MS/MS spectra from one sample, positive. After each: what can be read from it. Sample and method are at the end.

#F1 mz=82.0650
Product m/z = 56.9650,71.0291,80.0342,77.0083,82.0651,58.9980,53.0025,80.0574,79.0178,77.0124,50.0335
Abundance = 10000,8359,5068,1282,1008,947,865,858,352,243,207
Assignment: Composition C5H8N+; not identified further. Another ion of the same compound would help confirm this. Much of the strong signal is not assigned to this ion. RT = 12.3 min

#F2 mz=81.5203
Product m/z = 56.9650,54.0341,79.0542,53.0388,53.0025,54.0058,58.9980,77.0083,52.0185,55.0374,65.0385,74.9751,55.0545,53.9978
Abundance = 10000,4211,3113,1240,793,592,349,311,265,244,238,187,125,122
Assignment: No confident match or formula. RT = 12.3 min

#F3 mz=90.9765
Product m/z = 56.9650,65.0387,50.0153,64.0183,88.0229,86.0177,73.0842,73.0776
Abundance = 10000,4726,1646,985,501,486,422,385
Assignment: No confident match or formula. RT = 12.3 min

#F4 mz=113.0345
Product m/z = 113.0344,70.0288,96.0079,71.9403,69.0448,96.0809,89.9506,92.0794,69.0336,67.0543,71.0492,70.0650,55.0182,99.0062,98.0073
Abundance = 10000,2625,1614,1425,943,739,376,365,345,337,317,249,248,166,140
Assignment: Fragment formulas: 96.0079 C4H2NO2+, 70.0288 C3H4NO+. Tentatively Uracil, O=c1cc[nH]c(=O)[nH]1 (C4H4N2O2, [M+H]+). (p = 0.63). RT = 12.4 min.
Ranked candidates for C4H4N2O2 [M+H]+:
Uracil, O=c1cc[nH]c(=O)[nH]1, p=0.63
something else, p=0.37

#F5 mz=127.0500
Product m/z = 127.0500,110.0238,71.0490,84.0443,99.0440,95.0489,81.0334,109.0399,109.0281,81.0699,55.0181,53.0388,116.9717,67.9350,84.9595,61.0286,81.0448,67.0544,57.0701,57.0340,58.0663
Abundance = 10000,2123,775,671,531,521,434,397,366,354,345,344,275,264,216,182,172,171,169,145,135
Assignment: Main product ions: 110.0238 C5H4NO2+, 71.0490 C4H7O+. Likely Thymine, Cc1cnc(O)nc1O (C5H6N2O2, [M+H]+). Likely class: Diazines. (p = 0.86). RT = 12.4 min.
Ranked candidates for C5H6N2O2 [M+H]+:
Thymine, Cc1cnc(O)nc1O, p=0.86
something else, p=0.14

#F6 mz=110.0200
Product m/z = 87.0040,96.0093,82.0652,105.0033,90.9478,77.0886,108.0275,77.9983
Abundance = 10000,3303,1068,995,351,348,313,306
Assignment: Reads as magnesium adduct ion (MgC2H4N3O+). (p = 0.92). RT = 12.4 min

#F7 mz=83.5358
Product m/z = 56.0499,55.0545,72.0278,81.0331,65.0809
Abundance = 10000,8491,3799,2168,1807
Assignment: Unassigned. RT = 12.4 min

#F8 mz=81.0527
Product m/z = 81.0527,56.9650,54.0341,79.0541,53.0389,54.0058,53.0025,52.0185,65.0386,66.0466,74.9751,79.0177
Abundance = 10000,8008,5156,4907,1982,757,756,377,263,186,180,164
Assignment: No annotation. RT = 12.4 min

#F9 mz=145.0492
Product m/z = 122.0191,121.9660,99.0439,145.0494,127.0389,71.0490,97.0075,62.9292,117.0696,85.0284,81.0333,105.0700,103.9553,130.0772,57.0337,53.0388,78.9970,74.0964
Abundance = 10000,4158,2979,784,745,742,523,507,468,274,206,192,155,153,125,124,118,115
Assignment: Fragment formulas: 127.0389 C6H7O3+, 99.0439 C5H7O2+. Composition C6H9O4+; not identified further. Much of the strong signal is not assigned to this ion. RT = 12.4 min

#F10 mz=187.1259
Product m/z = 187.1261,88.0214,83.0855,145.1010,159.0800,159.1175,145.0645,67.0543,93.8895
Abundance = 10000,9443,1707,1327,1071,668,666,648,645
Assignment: Fragments: 88.0214 C3H6NS+, 83.0855 C6H11+, 67.0543 C5H7+. Tentatively 3-cyclohexyl-1,1-dimethylthiourea, CN(C)C(=S)NC1CCCCC1 (C9H18N2S, [M+H]+). (p = 0.53). RT = 12.5 min.
Ranked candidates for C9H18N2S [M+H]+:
3-cyclohexyl-1,1-dimethylthiourea, CN(C)C(=S)NC1CCCCC1, p=0.53
something else, p=0.47

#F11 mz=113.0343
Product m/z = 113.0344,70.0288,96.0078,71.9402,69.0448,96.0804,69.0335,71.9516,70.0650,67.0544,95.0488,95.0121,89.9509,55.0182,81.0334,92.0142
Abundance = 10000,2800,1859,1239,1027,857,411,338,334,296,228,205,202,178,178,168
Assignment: Tentatively Uracil, O=c1cc[nH]c(=O)[nH]1 (C4H4N2O2, [M+H]+). (p = 0.63). RT = 12.5 min.
Ranked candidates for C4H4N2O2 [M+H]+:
Uracil, O=c1cc[nH]c(=O)[nH]1, p=0.63
something else, p=0.37

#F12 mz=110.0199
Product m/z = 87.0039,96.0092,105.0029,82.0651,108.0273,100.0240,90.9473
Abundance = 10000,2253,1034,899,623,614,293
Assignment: Reads as magnesium adduct ion (MgC2H4N3O+). (p = 0.92). RT = 12.5 min

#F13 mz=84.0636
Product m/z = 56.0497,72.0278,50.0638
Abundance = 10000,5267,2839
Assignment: Ion C4H7N2+, likely [M+H]+ of C4H6N2; structure open. The selected precursor is its M+1 isotope peak. (p = 0.75). RT = 12.5 min

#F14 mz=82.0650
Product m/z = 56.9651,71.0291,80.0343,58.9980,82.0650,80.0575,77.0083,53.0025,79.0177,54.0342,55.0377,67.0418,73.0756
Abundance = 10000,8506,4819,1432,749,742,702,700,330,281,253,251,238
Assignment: Composition C5H8N+; not identified further. Another ion of the same compound would help confirm this. Much of the strong signal is not assigned to this ion. RT = 12.5 min

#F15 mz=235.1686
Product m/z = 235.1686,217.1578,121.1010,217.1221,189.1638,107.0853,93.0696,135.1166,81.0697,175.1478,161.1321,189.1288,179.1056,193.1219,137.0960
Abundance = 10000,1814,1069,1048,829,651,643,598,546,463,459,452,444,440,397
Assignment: Fragment formulas: 217.1578 C15H21O+, 189.1638 C14H21+, 121.1010 C9H13+, 107.0853 C8H11+. Tentatively Valerenic acid, CC(=CC1CCC(C)C2CCC(C)=C12)C(=O)O (C15H22O2, [M+H]+). Likely class: Fatty Acyls. (p = 0.62). RT = 12.5 min.
Ranked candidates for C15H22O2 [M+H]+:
Valerenic acid, CC(=CC1CCC(C)C2CCC(C)=C12)C(=O)O, p=0.62
something else, p=0.38

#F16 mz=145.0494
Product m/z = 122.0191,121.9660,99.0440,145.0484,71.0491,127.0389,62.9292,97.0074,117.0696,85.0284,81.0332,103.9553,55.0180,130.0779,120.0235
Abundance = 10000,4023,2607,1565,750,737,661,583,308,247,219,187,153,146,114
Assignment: Main product ions: 127.0389 C6H7O3+, 99.0440 C5H7O2+, 71.0491 C4H7O+. Composition C6H9O4+; not identified further. Much of the strong signal is not assigned to this ion. RT = 12.5 min

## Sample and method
Species: Homo sapiens
Sample: treatment: vegan diet; extract: lyophilized; material: stool; method: LC-MS/MS positive, data-dependent MS2 setting IE2
Study: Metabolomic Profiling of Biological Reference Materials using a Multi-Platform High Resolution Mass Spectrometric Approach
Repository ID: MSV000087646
